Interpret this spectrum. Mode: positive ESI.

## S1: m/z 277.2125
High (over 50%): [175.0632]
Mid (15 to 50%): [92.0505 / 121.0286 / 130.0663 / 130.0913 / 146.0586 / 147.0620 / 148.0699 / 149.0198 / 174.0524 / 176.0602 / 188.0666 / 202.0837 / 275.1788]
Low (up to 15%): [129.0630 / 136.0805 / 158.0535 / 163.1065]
By mass alone: 163.1065 C6H15N2O3+. No confident formula. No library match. Elutes at 7.3 min.

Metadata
Organism or sample type: Pseudomonas aeruginosa
Acquired on: maXis
Study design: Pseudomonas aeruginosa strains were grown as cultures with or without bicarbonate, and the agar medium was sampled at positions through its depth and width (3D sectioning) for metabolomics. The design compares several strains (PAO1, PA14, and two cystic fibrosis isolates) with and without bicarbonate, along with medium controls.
Sample: treatment: bicarbonate; strain: PA14
Dataset: Bicarbonate and Pseudomonas 3D
Tags: 3D Microbial culture
